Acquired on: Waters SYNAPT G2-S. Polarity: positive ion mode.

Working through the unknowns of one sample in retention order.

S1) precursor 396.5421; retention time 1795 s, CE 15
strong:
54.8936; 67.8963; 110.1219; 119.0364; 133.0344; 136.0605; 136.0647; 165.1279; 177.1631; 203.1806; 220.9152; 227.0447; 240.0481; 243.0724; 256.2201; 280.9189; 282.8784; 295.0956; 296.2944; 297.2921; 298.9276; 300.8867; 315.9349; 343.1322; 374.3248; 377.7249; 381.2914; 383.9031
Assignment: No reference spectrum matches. No formula scored well.

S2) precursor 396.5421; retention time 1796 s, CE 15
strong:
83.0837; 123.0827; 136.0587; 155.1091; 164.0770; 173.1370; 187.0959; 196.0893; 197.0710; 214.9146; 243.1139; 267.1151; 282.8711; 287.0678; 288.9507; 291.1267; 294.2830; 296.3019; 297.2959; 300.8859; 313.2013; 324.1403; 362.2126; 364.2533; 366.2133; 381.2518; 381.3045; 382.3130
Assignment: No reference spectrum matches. No formula scored well. By mass alone: 83.0837 C6H11+.

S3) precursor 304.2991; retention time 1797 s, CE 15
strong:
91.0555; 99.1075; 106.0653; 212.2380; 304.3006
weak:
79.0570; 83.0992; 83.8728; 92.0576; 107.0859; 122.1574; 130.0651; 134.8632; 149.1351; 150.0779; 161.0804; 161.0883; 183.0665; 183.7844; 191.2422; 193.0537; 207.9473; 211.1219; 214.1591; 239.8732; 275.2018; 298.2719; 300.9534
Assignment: Best ion formula, uncertain: C21H38N+. Estimated probability 0.66. The spectrum may be mixed.
Candidates, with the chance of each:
- Benzododecinium, CCCCCCCCCCCC[N+](C)(C)Cc1ccccc1 as [M]+, p=0.30
- 4-pentadecylaniline, CCCCCCCCCCCCCCCc1ccc(N)cc1 as [M+H]+, p=0.03
- other, p=0.67
Fragment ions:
- 91.0555 C7H7+
- 106.0653 C7H8N+
- 107.0859 C8H11+
- 212.2380 C14H30N+ (C7H8 lost)
- 304.3006 C21H38N+ (precursor)

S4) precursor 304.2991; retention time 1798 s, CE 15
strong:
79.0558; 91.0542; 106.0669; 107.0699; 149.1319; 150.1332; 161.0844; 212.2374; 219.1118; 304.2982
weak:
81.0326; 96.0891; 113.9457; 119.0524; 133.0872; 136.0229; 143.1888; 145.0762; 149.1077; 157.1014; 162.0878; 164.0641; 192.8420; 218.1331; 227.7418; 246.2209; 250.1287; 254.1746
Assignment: Best ion formula, uncertain: C21H38N+. This scan alone may not settle the call. Much of the strong signal is not assigned to this ion. The spectrum may be mixed.

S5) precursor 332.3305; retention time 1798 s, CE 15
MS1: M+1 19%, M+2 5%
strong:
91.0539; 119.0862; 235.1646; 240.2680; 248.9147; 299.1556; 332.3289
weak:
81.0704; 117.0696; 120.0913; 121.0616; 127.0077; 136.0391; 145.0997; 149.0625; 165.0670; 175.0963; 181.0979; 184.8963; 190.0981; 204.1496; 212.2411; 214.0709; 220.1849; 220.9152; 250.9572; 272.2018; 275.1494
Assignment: Tentatively Benzyl-dimethyl-tetradecylammonium, CCCCCCCCCCCCCC[N+](C)(C)Cc1ccccc1 or a related isomer (C23H42N, [M]+).

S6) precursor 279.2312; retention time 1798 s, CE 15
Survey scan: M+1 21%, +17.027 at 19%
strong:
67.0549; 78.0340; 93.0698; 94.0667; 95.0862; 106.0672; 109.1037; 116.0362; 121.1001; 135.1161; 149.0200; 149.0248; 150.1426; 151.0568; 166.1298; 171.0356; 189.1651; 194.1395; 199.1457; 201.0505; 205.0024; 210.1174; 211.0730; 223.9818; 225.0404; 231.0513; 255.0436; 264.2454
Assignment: Best ion formula, uncertain: C18H31O2+. Much of the strong signal is not assigned to this ion.

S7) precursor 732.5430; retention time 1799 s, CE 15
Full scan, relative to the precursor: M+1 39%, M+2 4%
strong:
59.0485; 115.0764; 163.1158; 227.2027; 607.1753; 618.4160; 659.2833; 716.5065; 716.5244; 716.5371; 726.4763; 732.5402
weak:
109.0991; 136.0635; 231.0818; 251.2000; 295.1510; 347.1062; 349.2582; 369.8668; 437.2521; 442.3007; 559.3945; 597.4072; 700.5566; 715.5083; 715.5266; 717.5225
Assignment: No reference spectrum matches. No formula scored well. By mass alone: 59.0485 C3H7O+.

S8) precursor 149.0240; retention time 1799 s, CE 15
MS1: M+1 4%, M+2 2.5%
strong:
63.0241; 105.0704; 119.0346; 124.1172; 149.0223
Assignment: The ion is C8H5O3+. This scan alone may not settle the call. Estimated probability 0.97.
Fragment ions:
- 63.0241 C5H3+ (C3H2O3 lost)
- 149.0223 C8H5O3+ (precursor)

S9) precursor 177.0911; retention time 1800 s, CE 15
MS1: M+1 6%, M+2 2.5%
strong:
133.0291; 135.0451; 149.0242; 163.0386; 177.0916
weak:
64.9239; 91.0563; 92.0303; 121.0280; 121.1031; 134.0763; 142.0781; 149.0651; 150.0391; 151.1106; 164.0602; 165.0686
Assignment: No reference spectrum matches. No formula scored well. Losses from the precursor: C3H6 to 135.0451, C4H8 to 121.0280.

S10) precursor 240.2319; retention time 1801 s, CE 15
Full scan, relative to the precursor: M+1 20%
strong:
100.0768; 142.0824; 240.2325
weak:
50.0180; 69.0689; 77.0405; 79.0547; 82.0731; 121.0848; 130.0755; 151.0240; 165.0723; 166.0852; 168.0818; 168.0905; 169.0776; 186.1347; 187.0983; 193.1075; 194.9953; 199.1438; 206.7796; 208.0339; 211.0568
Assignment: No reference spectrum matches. No formula scored well. By mass alone: 100.0768 C5H10NO+, 69.0689 C5H9+.

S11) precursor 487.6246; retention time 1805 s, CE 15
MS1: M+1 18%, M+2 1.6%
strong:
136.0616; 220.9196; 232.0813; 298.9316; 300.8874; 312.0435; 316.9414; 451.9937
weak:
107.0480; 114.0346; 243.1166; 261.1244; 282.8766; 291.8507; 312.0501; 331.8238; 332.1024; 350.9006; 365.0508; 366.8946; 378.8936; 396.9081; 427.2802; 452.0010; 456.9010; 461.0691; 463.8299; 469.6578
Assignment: Likely multiply charged ion. This ion alone may not settle the call. Estimated probability 0.90.

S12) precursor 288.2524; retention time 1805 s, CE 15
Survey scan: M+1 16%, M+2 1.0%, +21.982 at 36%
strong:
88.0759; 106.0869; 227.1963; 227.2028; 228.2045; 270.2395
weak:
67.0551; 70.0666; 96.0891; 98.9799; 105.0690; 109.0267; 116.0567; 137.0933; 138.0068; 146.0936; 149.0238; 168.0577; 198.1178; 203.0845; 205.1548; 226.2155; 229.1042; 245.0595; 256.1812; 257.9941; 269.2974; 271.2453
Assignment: The ion is C16H34NO3+.

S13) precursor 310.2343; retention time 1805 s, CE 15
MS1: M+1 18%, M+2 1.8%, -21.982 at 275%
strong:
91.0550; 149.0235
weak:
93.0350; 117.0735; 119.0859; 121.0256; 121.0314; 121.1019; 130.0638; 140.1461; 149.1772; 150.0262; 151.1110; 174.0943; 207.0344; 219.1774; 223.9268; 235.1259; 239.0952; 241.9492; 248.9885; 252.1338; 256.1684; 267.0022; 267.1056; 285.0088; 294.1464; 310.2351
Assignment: The ion is C16H33NNaO3+. This ion alone may not settle the call.

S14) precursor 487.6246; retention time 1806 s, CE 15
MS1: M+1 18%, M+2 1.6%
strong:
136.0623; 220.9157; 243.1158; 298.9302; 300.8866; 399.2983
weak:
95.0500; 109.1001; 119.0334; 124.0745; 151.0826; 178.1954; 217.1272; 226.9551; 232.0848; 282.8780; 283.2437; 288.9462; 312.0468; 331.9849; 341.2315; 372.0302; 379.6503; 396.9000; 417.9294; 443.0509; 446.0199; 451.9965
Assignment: Likely multiply charged ion. This ion alone may not settle the call. Estimated probability 0.90.

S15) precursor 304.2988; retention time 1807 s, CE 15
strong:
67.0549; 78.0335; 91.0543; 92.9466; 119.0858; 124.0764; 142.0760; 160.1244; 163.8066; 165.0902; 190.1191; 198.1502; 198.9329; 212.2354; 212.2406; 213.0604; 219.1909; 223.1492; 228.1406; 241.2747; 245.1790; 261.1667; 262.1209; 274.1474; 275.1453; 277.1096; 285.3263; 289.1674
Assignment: Best ion formula, uncertain: C21H38N+. This scan alone may not settle the call. Much of the strong signal is not assigned to this ion.

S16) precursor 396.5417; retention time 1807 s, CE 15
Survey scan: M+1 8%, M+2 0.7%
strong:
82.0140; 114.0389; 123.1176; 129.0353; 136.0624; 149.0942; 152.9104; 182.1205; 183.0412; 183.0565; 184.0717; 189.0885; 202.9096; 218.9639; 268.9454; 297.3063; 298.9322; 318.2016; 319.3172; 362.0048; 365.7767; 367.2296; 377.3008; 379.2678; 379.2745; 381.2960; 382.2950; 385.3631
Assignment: Likely multiply charged ion. This ion alone may not settle the call. Estimated probability 0.90.

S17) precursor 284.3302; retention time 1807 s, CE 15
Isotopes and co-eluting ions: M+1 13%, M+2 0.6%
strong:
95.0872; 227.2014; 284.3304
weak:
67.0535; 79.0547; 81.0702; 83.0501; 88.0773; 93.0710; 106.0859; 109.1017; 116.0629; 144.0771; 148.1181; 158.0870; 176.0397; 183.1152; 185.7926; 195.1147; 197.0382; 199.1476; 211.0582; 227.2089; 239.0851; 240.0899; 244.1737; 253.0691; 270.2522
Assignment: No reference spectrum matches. No formula scored well. By mass alone: 81.0702 C6H9+, 79.0547 C6H7+.

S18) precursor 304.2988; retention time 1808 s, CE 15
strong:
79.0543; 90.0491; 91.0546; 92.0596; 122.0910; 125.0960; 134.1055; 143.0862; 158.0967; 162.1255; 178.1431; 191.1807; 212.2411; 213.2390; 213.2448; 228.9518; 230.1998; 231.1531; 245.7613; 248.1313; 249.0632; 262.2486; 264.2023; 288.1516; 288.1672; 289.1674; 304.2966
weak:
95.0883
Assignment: Best ion formula, uncertain: C21H38N+. Much of the strong signal is not assigned to this ion.

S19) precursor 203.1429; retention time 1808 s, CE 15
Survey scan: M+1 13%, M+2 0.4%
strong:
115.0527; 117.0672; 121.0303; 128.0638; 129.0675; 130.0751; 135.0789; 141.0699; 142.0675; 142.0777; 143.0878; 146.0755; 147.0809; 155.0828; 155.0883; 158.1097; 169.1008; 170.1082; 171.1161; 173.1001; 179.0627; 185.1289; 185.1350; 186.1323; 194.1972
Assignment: Best ion formula, uncertain: C14H19O+.
